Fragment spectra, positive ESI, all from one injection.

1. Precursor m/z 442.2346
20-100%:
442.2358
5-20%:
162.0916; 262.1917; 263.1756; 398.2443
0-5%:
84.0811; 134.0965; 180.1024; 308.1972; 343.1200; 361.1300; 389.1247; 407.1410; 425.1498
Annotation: Best ion formula, uncertain: C24H32N3O5+. Confidence 0.82. Retention 190 s.
Peak formulas, by exact mass: 442.2358 precursor; 398.2443 C23H32N3O3+ (CO2 lost); 308.1972 C16H26N3O3+; 263.1756 C15H23N2O2+; 262.1917 C15H24N3O+; 180.1024 C10H14NO2+; 162.0916 C10H12NO+; 134.0965 C9H12N+; 84.0811 C5H10N+

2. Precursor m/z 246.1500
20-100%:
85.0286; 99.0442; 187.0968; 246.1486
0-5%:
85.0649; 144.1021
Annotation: Best ion formula, uncertain: C15H20NO2+. Confidence 0.88. Retention 190 s.
Peak formulas, by exact mass: 246.1486 precursor; 99.0442 C5H7O2+; 85.0649 C5H9O+; 85.0286 C4H5O2+

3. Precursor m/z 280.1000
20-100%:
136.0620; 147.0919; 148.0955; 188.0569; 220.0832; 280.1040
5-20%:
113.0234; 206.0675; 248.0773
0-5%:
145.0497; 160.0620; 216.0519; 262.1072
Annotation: Low-mass fragments fit 136.0620 C5H6N5+, 113.0234 C5H5O3+. No formula scored well. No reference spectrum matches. Retention 192 s.

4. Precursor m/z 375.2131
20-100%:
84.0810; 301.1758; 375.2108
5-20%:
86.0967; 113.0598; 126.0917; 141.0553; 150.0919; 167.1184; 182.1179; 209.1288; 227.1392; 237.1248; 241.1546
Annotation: Tentative formulas, best first: C17H31N2O7+ (score 0.64, explains 86%). Assuming C17H31N2O7+: main product ions: 301.1758 C14H25N2O5+, 241.1546 C12H21N2O3+, 227.1392 C11H19N2O3+, 209.1288 C11H17N2O2+, 182.1179 C10H16NO2+, 167.1184 C9H15N2O+, 150.0919 C9H12NO+, 141.0553 C7H9O3+, 126.0917 C7H12NO+, 113.0598 C6H9O2+, 86.0967 C5H12N+, 84.0810 C5H10N+. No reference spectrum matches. Retention 191 s.

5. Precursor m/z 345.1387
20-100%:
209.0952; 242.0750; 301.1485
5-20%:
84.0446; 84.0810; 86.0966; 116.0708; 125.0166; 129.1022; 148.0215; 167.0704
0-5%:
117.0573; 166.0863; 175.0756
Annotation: Best ion formula, uncertain: C17H21N4O2S+. Confidence 0.69. Retention 189 s.
Candidates for C17H21N4O2S [M]+, with the chance of each: C[N+](C)(C)C(Cc1cnc(Sc2c[nH]c3ccccc23)[nH]1)C(=O)O (in silico) 0.15; none of these 0.85
Peak formulas, by exact mass: 301.1485 C16H21N4S+ (CO2 lost); 242.0750 C13H12N3S+; 209.0952 C13H11N3+•; 148.0215 C8H6NS+; 129.1022 C6H13N2O+; 125.0166 C5H5N2S+; 116.0708 C5H10NO2+; 86.0966 C5H12N+; 84.0810 C5H10N+; 84.0446 C4H6NO+

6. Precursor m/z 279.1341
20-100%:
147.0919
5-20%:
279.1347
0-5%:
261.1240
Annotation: Likely alpha-ribazole, Cc1cc2ncn(C3OC(CO)C(O)C3O)c2cc1C (C14H18N2O4, [M+H]+). Likely class: Nucleoside and nucleotide analogues. Confidence 0.79. Retention 188 s.
Candidates for C14H18N2O4 [M+H]+, with the chance of each: alpha-ribazole, Cc1cc2ncn(C3OC(CO)C(O)C3O)c2cc1C 0.79; none of these 0.21
Peak formulas, by exact mass: 279.1347 precursor; 147.0919 C9H11N2+ (*n1cnc2cc(C)c(C)cc21)

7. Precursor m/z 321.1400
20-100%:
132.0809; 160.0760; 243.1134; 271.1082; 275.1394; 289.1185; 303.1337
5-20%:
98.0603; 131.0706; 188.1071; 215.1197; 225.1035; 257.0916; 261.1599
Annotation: Low-mass fragments fit 132.0809 C9H10N+, 98.0603 C5H8NO+. No formula scored well. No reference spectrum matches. Retention 194 s.

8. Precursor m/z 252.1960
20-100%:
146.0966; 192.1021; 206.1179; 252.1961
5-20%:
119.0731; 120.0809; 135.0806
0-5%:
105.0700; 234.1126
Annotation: Composition C15H26NO2+; not identified further. This scan alone may not settle the call. Some main peaks are unassigned, so the spectrum may be mixed. Retention 188 s.

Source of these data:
Source given for the study: environmental samples
Acquired on: Q Exactive
Preparation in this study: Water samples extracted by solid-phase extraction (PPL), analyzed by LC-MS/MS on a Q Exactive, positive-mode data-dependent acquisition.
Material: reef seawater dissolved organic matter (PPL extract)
Setting: coral reef, Moorea
Extract: solid-phase extraction (PPL)
Study: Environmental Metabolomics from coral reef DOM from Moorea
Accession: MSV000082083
